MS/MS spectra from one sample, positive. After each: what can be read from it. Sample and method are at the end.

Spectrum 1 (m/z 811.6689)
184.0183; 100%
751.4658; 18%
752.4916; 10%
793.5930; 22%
Best ion formula, uncertain: C47H92N2O6P+. A better scan would help confirm this. Observed at 22.5 min.

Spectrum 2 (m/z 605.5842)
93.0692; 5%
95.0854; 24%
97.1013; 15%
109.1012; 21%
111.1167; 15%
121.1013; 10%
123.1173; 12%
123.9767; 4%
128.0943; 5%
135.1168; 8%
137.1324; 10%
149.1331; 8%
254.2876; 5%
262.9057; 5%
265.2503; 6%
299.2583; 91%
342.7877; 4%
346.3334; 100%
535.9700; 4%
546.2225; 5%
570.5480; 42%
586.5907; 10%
Precursor loses H2O + NH3 to 570.5480. Fragments with one fitting formula: 149.1331 C11H17+, 137.1324 C10H17+, 135.1168 C10H15+, 123.1173 C9H15+, 121.1013 C9H13+, 111.1167 C8H15+, 109.1012 C8H13+, 97.1013 C7H13+, 95.0854 C7H11+. Observed at 22.5 min.

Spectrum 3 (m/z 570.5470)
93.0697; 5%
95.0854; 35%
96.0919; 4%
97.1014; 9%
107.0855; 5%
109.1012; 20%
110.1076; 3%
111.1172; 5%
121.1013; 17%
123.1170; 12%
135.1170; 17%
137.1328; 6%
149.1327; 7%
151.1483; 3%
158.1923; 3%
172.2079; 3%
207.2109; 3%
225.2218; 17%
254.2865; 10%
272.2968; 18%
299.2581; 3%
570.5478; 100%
Best ion formula, uncertain: C35H72NO4+. A better scan would help confirm this. Observed at 22.6 min.
Peaks:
93.0697: C7H9+
95.0854: C7H11+
97.1014: C7H13+
107.0855: C8H11+
109.1012: C8H13+
111.1172: C8H15+
121.1013: C9H13+
123.1170: C9H15+
135.1170: C10H15+
137.1328: C10H17+
149.1327: C11H17+
151.1483: C11H19+
207.2109: C15H27+
225.2218: C15H29O+
299.2581: C18H35O3+
570.5478: C35H72NO4+ precursor

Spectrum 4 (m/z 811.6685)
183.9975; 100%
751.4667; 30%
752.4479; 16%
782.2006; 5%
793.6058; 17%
Best ion formula, uncertain: C47H92N2O6P+. A better scan would help confirm this. Much of the strong signal is not assigned to this ion. Observed at 22.6 min.

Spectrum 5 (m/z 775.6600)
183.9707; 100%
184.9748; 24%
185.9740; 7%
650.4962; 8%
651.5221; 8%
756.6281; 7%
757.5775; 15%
Best ion formula, uncertain: C44H90N2O6P+. The selected precursor is its M+2 isotope peak. Observed at 22.7 min.

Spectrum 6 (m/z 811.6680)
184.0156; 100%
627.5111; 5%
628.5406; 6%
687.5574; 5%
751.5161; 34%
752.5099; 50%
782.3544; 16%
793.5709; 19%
Best ion formula, uncertain: C47H92N2O6P+. A better scan would help confirm this. Much of the strong signal is not assigned to this ion. Observed at 22.8 min.

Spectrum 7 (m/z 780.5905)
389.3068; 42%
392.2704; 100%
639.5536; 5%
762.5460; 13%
Best ion formula, uncertain: C45H83NO7P+. Observed at 22.8 min.
Peaks:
389.3068: C25H41O3+

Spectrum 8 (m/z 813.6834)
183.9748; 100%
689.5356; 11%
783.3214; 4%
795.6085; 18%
Best ion formula, uncertain: C47H94N2O6P+. A better scan would help confirm this. Observed at 23.0 min.

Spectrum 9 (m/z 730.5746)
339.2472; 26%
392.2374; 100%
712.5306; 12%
Best ion formula, uncertain: C41H81NO7P+. A better scan would help confirm this. Observed at 23.0 min.

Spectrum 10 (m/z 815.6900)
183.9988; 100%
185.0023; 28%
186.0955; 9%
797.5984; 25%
Best ion formula, uncertain: C47H94N2O6P+. The selected precursor is its M+2 isotope peak. Observed at 23.3 min.

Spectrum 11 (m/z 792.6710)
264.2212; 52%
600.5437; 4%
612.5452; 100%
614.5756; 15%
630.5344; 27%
Best ion formula, uncertain: C48H90NO7+. A better scan would help confirm this. Observed at 23.4 min.

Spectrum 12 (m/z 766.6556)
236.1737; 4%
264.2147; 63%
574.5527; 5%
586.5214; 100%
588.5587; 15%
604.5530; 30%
Ion formula C46H88NO7+; adduct and structure open. A better scan would help confirm this. Observed at 23.5 min.

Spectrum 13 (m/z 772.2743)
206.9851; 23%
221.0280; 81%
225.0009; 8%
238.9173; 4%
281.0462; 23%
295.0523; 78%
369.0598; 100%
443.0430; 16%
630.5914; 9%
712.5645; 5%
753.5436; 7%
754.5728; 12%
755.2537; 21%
Reads as siloxane background ion. A better scan would help confirm this. Observed at 23.7 min.

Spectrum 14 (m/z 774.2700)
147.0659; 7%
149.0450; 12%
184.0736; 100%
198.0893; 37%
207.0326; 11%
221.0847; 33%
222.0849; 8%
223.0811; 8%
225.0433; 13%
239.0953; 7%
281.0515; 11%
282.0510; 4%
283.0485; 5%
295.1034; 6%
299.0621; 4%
Reads as siloxane background ion. Observed at 23.7 min.

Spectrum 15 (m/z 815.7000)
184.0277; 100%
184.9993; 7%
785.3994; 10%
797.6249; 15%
Tentatively the lipid SM 42:1;O2 (C47H95N2O6P, [M+H]+). Observed at 23.8 min.
Peaks:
184.9993: C7H6O4P+

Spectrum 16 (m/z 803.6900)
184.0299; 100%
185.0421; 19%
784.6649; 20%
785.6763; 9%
Best ion formula, uncertain: C46H94N2O6P+. The selected precursor is its M+2 isotope peak. Observed at 23.8 min.

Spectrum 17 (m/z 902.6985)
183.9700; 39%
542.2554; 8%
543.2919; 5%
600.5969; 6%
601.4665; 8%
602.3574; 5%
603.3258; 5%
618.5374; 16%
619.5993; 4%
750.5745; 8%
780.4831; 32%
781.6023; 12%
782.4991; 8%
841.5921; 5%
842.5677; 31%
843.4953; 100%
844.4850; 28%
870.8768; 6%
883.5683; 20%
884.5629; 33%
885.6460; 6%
Best ion formula, uncertain: C54H97NO7P+. A better scan would help confirm this. Much of the strong signal is not assigned to this ion. Observed at 23.8 min.

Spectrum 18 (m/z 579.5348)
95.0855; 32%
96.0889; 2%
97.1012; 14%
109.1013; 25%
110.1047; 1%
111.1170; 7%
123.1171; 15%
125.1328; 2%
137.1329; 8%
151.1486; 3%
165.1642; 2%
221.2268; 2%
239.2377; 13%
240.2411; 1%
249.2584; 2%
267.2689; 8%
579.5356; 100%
Best ion formula, uncertain: C37H71O4+. Observed at 24.0 min.
Peaks:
95.0855: C7H11+
97.1012: C7H13+
109.1013: C8H13+
111.1170: C8H15+
123.1171: C9H15+
125.1328: C9H17+
137.1329: C10H17+
151.1486: C11H19+
165.1642: C12H21+
221.2268: C16H29+
239.2377: C16H31O+
249.2584: C18H33+
267.2689: C18H35O+
579.5356: C37H71O4+ precursor

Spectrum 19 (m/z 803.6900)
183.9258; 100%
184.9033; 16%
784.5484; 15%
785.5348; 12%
Best ion formula, uncertain: C46H94N2O6P+. The selected precursor is its M+2 isotope peak. Observed at 24.1 min.

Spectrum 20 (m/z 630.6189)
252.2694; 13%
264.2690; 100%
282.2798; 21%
Tentatively the lipid Cer 42:2;O2 (C42H81NO3, [M+H-H2O]+). Observed at 24.3 min.
Peaks:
252.2694: C17H34N+
264.2690: C18H34N+
282.2798: C18H36NO+

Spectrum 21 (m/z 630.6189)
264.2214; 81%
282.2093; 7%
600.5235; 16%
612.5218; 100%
Reads as inorganic or metal-containing ion. A better scan would help confirm this. Observed at 24.3 min.

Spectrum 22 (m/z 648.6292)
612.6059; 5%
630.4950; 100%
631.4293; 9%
Best ion formula, uncertain: C42H82NO3+. Much of the strong signal is not assigned to this ion. Observed at 24.3 min.

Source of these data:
Sample origin: Homo sapiens
MS platform: LTQ Velos ETD
Clinical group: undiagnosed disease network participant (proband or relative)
Method: LC-MS/MS lipidomics positive mode
Material: blood plasma
Title: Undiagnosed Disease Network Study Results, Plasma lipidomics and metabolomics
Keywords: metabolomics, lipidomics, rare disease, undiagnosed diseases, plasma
